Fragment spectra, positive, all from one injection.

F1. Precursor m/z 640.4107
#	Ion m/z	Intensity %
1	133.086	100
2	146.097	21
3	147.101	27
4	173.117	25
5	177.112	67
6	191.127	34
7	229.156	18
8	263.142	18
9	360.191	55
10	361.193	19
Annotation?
Fragments with one fitting formula: 146.097 C10H12N+. Observed at 435 s.

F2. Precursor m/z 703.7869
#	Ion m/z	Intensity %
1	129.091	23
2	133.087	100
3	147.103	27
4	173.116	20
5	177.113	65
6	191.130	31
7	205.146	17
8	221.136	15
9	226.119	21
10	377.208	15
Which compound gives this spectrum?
Fragments with one fitting formula: 147.103 C7H15O3+, 133.087 C6H13O3+. Often a marker: 133.087 (polyethylene glycol unit); isomers are possible. Observed at 439 s.

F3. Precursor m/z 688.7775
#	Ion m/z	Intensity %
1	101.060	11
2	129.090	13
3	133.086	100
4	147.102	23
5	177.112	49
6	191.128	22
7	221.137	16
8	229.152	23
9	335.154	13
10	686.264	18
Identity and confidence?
Fragments with one fitting formula: 147.102 C7H15O3+, 101.060 C5H9O2+. Observed at 440 s.

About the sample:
Species: Staphylococcus aureus
MS platform: maXis
Treatment: monoculture
Extract: methanol-water (4:1)
Strain: JE2
Material: culture XAD16 extract
Medium: BHI with XAD16
Setting: anaerobic
Method: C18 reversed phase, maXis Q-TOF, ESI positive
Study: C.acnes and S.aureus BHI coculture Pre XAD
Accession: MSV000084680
